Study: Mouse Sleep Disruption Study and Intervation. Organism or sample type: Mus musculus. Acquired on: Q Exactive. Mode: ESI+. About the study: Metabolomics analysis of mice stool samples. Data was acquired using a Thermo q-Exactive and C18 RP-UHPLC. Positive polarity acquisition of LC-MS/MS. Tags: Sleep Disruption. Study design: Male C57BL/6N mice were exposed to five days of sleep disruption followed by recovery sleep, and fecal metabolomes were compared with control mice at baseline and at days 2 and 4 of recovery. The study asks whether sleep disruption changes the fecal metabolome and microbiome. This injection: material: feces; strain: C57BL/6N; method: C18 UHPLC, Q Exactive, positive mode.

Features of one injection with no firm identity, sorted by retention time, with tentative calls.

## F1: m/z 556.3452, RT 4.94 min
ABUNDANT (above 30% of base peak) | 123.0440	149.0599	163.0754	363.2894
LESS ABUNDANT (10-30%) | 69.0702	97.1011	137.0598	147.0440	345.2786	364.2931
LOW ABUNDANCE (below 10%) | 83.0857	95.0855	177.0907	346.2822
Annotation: Fragments with one fitting formula: 97.1011 C7H13+, 95.0855 C7H11+, 83.0857 C6H11+, 69.0702 C5H9+.

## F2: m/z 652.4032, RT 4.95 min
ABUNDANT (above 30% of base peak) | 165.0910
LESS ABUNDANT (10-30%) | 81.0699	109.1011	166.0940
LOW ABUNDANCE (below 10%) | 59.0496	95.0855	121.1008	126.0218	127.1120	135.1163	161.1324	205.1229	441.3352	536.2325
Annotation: Fragments with one fitting formula: 135.1163 C10H15+, 121.1008 C9H13+, 109.1011 C8H13+, 95.0855 C7H11+, 81.0699 C6H9+, 59.0496 C3H7O+.

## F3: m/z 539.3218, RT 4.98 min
ABUNDANT (above 30% of base peak) | 123.0440 [C7H7O2+]	137.0596 [C8H9O2+]	147.0441 [C9H7O2+]	149.0598 [C9H9O2+]	163.0753 [C10H11O2+]
LESS ABUNDANT (10-30%) | 69.0703 [C5H9+]	81.0699 [C6H9+]	95.0857 [C7H11+]	109.1016 [C8H13+]	161.0599 [C10H9O2+]	187.0750 [C12H11O2+]	189.0547 [C11H9O3+]	219.0649 [C12H11O4+]	345.2795 [C23H37O2+]
Annotation: Ion formula probably C29H47O9+.

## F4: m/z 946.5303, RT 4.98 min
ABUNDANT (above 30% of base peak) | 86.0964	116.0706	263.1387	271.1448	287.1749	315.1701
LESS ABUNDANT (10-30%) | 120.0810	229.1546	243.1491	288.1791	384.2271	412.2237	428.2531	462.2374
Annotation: Fragments with one fitting formula: 120.0810 C8H10N+, 116.0706 C5H10NO2+, 86.0964 C5H12N+. Possible markers: 120.0810 (phenylalanine immonium), 86.0964 (leucine or isoleucine immonium).

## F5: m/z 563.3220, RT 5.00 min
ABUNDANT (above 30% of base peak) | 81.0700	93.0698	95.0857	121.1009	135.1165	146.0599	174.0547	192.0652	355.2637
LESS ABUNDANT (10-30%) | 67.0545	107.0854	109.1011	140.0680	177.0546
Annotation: Fragments with one fitting formula: 135.1165 C10H15+, 121.1009 C9H13+, 109.1011 C8H13+, 107.0854 C8H11+, 95.0857 C7H11+, 93.0698 C7H9+, 81.0700 C6H9+, 67.0545 C5H7+.

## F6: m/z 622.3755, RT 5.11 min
ABUNDANT (above 30% of base peak) | 67.0546 [C5H7+]	81.0700 [C6H9+]	95.0855 [C7H11+]	97.0284 [C5H5O2+]	99.0440 [C5H7O2+]	127.0392 [C6H7O3+]	165.0910 [C10H13O2+]	263.2354 [C18H31O+]
LESS ABUNDANT (10-30%) | 59.0496 [C3H7O+]	85.0285 [C4H5O2+]	107.0857 [C8H11+]	109.1012 [C8H13+]	145.0495 [C6H9O4+]	163.0753 [C10H11O2+]
Annotation: Tentatively CCCCCC=CCC=CCCCCCCCC(=O)OCC1OC(OC2OC(CO)C(O)C(O)C2O)C(O)C(O)C1O or a related isomer (C30H52O12, [M+NH4]+).
Candidates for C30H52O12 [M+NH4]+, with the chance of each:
- 6% CCCCCC=CCC=CCCCCCCCC(=O)OCC1(OC2OC(CO)C(O)C(O)C2O)OC(CO)C(O)C1O
- 6% CCCCCC=CCC=CCCCCCCCC(=O)OCC1OC(OC2(CO)OC(CO)C(O)C2O)C(O)C(O)C1O
- 3% CCCCCC=CCC=CCCCCCCCC(=O)OCC1OC(CO)(OC2OC(CO)C(O)C(O)C2O)C(O)C1O
- 3% CCCCCC=CCC=CCCCCCCCC(=O)OCC1OC(OC2OC(CO)C(O)C(O)C2O)C(O)C(O)C1O
- 82% not listed
